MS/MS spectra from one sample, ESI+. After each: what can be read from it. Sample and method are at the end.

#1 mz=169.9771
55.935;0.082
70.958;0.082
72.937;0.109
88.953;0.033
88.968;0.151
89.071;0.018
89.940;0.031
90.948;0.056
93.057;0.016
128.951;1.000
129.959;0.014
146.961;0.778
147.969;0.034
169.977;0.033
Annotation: Likely inorganic or metal-containing ion. (p = 0.80). Elutes at 5.2 min.

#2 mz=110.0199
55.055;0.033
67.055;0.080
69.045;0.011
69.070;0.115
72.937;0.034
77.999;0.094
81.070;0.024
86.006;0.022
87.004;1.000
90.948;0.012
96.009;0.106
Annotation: Reads as magnesium adduct ion (MgC2H4N3O+). A better scan would help confirm this. (p = 0.90). Elutes at 5.0 min.

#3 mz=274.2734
69.070;0.040 C5H9+
70.066;0.028 C4H8N+
88.076;0.108 C4H10NO+
106.086;0.041 C4H12NO2+
119.086;0.032
274.274;1.000 precursor
Annotation: The ion is C16H36NO2+. (p = 1.00). Elutes at 5.4 min.
Ranked candidates: 30% Palmitic acid, CCCCCCCCCCCCCCCC(=O)O as [M+NH4]+ | 15% Lauryldiethanolamine, CCCCCCCCCCCCN(CCO)CCO as [M+H]+ | 55% other

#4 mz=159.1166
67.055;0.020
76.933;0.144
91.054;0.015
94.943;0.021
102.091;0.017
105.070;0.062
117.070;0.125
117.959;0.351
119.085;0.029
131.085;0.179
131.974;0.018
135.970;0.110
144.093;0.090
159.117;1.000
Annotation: The ion is C12H15+. A better scan would help confirm this. Elutes at 5.3 min.

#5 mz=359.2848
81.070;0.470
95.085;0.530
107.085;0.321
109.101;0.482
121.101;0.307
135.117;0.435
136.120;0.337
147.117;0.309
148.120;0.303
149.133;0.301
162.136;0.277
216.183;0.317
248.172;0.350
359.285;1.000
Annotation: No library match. No formula scored well. Small ions: 149.133 C11H17+, 147.117 C11H15+, 135.117 C10H15+, 121.101 C9H13+, 109.101 C8H13+, 107.085 C8H11+, 95.085 C7H11+, 81.070 C6H9+. Elutes at 5.8 min.

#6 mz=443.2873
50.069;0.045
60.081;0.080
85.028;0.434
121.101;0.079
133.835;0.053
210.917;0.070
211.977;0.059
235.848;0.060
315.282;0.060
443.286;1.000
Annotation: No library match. No formula scored well. Small ions: 121.101 C9H13+, 85.028 C4H5O2+, 60.081 C3H10N+. Elutes at 5.4 min.

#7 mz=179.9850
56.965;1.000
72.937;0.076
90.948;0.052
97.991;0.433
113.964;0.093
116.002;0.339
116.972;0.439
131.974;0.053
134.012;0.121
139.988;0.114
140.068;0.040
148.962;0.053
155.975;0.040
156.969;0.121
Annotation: Likely inorganic or metal-containing ion. (p = 0.80). Elutes at 5.6 min.

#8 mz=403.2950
67.055;0.137 C5H7+
72.081;0.131 C4H10N+
81.070;0.235 C6H9+
114.091;0.492 C6H12NO+
131.118;0.278 C6H15N2O+
147.081;0.279 C10H11O+
151.075;0.146 C9H11O2+
163.076;0.225 C10H11O2+
175.075;0.253 C11H11O2+
199.111;0.065 C14H15O+
255.175;0.078 C18H23O+
273.183;0.290
344.259;0.217 C22H34NO2+ (C2H5NO lost)
403.295;1.000 precursor
Annotation: Tentative composition C24H39N2O3+. (p = 0.52). Elutes at 5.3 min.

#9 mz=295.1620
66.069;0.014
66.073;0.016
67.055;0.014 C5H7+
100.948;0.016
152.114;0.017
252.156;0.139 C12H23NNaO3+ (HNCO lost)
278.135;0.121 C13H21NNaO4+ (NH3 lost)
295.162;1.000 precursor
Annotation: The ion is C13H24N2NaO4+. A better scan would help confirm this. (p = 0.94). Elutes at 5.4 min.

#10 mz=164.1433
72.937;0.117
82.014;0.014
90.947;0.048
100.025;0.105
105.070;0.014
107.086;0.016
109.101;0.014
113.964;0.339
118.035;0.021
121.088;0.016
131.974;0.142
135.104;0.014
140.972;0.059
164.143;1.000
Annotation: The ion is C11H18N+. Another ion of the same compound would help confirm this. Elutes at 5.5 min.

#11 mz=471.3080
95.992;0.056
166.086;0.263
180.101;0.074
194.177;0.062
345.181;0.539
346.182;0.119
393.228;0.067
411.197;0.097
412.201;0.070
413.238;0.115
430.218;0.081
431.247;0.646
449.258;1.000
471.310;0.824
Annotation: Tentative composition C27H44NaO5+. A better scan would help confirm this. Some main peaks are unassigned, so the spectrum may be mixed. Elutes at 5.1 min.

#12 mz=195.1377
72.937;0.191
81.070;0.485 C6H9+
93.070;0.278 C7H9+
95.085;0.164 C7H11+
107.085;0.185 C8H11+ (C4H8O2 lost)
113.964;1.000
131.974;0.457
133.101;0.111 C10H13+ (C2H6O2 lost)
135.044;0.221
135.117;0.998 C10H15+ (C2H4O2 lost)
149.132;0.137 C11H17+ (CH2O2 lost)
159.117;0.119 C12H15+ (2 H2O lost)
177.127;0.276 C12H17O+ (H2O lost)
195.139;0.158 precursor
Annotation: Likely formula C12H18O2 ([M+H]+, ion C12H19O2+). (p = 0.96). Elutes at 5.7 min.

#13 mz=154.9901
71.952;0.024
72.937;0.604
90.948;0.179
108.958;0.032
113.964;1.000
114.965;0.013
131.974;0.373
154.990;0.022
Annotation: Likely inorganic or metal-containing ion. (p = 0.80). Elutes at 5.4 min.

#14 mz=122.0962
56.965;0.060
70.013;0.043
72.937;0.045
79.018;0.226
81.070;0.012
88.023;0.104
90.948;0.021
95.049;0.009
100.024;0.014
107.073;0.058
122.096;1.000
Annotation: The ion is C8H12N+. A better scan would help confirm this. Elutes at 5.5 min.

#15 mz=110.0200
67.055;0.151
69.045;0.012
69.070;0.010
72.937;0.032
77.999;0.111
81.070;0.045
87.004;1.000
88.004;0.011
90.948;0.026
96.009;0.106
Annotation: Reads as magnesium adduct ion (MgC2H4N3O+). A better scan would help confirm this. (p = 0.90). Elutes at 5.4 min.

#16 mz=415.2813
119.085;0.341 C9H11+
123.116;0.040 C9H15+
129.889;0.031
171.835;0.034
259.828;0.036
397.269;0.053
415.280;1.000 precursor
Annotation: Tentative composition C24H40NaO4+. (p = 0.82). Elutes at 5.3 min.

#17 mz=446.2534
61.941;0.022
69.034;0.042 C4H5O+
107.086;0.113 C8H11+
119.085;1.000 C9H11+
120.089;0.042
135.081;0.250 C9H11O+
209.901;0.030
Annotation: Likely formula C25H32O6 ([M+NH4]+, ion C25H36NO6+). (p = 0.89). Elutes at 5.6 min.
Ranked candidates for C25H32O6 [M+NH4]+: 13% Cc1ccc(C2OC(C(O)CO)C3OC(c4ccc(C)c(C)c4)OC(C)C3O2)cc1C | 9% Cc1ccc(C2OC3COC(c4ccc(C(C)C)cc4)OC3C(C(O)CO)O2)cc1C | 5% Cc1ccc(C2OCC3OC(c4ccc(C(C)C)cc4)OC(C(O)CO)C3O2)cc1C | 73% other

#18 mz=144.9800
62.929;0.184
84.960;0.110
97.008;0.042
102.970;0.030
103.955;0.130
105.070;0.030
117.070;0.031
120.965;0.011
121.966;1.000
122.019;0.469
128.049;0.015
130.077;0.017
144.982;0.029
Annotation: Likely inorganic or metal-containing ion. (p = 0.80). Elutes at 5.5 min.

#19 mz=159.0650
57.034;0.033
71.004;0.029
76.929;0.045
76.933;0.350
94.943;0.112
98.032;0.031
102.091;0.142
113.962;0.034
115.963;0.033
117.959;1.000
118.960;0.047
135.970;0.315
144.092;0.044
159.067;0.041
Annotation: Likely inorganic or metal-containing ion. A better scan would help confirm this. (p = 0.78). Elutes at 5.5 min.

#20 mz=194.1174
58.066;0.205 C3H8N+
70.942;0.047
71.952;0.188
81.070;0.036 C6H9+
111.968;0.229
112.967;0.053
112.978;0.059
129.979;0.104
130.967;0.044
130.989;0.075
135.044;0.650 C8H7O2+ (C3H9N lost)
135.117;0.079 C10H15+ (CHNO2 lost)
148.977;0.048
194.117;1.000 precursor
Annotation: Likely formula C11H16NO2 ([M]+, ion C11H16NO2+). (p = 0.73). Elutes at 5.8 min.
Ranked candidates for C11H16NO2 [M]+: 53% (4-carboxyphenyl)methyl-trimethylazanium, C[N+](C)(C)Cc1ccc(C(=O)O)cc1 | 47% other

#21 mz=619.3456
148.073;0.237 C7H11NNaO+
184.073;0.028
190.084;0.013
202.084;0.898 C10H13NNaO2+
203.087;0.066
283.178;0.011
313.151;0.014
314.154;0.016
315.167;1.000
316.170;0.102
327.167;0.168
328.170;0.023
619.345;0.018 precursor
Annotation: Likely Stercobilinogen, CCC1C(=O)NC(Cc2[nH]c(Cc3[nH]c(CC4NC(=O)C(C)C4CC)c(C)c3CCC(=O)O)c(CCC(=O)O)c2C)C1C (C33H48N4O6, [M+Na]+). (p = 0.77). Elutes at 5.2 min.
Ranked candidates for C33H48N4O6 [M+Na]+: 77% Stercobilinogen, CCC1C(=O)NC(Cc2[nH]c(Cc3[nH]c(CC4NC(=O)C(C)C4CC)c(C)c3CCC(=O)O)c(CCC(=O)O)c2C)C1C | 23% other

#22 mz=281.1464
64.924;0.023
127.092;0.029
171.117;0.036
238.142;0.112 C11H21NNaO3+ (HNCO lost)
246.788;0.027
264.120;0.034 C12H19NNaO4+ (NH3 lost)
281.147;1.000 precursor
Annotation: Likely formula C12H22N2O4 ([M+Na]+, ion C12H22N2NaO4+). (p = 0.83). Elutes at 5.0 min.
Ranked candidates for C12H22N2O4 [M+Na]+: 14% NC(=O)NC(=O)CCCCCCCCCC(=O)O (in silico) | 86% other

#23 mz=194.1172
58.066;0.206 C3H8N+
70.942;0.051
71.952;0.208
107.049;0.040 C7H7O+ (C4H9NO lost)
111.968;0.228
112.966;0.058
112.978;0.057
129.979;0.087
130.989;0.084
135.044;0.686 C8H7O2+ (C3H9N lost)
135.117;0.041 C10H15+ (CHNO2 lost)
136.048;0.034
148.977;0.037
194.117;1.000 precursor
Annotation: Likely formula C11H16NO2 ([M]+, ion C11H16NO2+). (p = 0.81). Elutes at 5.1 min.
Ranked candidates for C11H16NO2 [M]+: 48% (4-carboxyphenyl)methyl-trimethylazanium, C[N+](C)(C)Cc1ccc(C(=O)O)cc1 | 3% (3-carboxyphenyl)methyl-trimethylazanium, C[N+](C)(C)Cc1cccc(C(=O)O)c1 | 49% other

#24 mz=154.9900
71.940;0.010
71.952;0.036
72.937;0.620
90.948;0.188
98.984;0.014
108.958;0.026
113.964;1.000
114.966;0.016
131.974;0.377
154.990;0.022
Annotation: Likely inorganic or metal-containing ion. (p = 0.80). Elutes at 5.8 min.

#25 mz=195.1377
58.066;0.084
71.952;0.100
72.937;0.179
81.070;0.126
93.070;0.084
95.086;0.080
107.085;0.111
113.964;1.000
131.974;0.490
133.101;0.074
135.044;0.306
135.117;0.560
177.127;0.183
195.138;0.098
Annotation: The ion is C12H19O2+. A better scan would help confirm this. Some main peaks are unassigned, so the spectrum may be mixed. Elutes at 5.1 min.

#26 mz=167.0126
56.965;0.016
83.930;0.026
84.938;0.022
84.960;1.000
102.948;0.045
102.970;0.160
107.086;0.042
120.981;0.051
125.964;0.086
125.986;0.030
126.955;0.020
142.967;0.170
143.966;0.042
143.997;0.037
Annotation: Likely inorganic or metal-containing ion. (p = 0.80). Elutes at 5.3 min.

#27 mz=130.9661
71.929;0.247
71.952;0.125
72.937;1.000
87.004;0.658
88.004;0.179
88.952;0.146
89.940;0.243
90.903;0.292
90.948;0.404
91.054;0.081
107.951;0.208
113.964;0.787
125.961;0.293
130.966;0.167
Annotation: Likely inorganic or metal-containing ion. (p = 0.80). Elutes at 5.0 min.

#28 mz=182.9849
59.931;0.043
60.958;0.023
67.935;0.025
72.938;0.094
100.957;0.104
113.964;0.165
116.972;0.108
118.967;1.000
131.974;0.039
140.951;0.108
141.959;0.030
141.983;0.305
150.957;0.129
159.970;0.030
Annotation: Likely inorganic or metal-containing ion. (p = 0.80). Elutes at 5.3 min.

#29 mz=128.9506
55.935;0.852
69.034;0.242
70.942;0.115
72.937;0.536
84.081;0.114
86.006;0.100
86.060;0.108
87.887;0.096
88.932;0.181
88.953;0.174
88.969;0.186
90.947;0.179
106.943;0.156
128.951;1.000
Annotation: Likely inorganic or metal-containing ion. (p = 0.80). Elutes at 5.1 min.

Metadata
Species: Rattus
Instrument: Q Exactive
Preparation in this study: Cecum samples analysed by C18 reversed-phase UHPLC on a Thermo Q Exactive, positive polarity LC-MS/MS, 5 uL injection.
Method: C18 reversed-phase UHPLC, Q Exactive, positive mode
Material: cecum
Title: SEED - Rat Cecum
Accession: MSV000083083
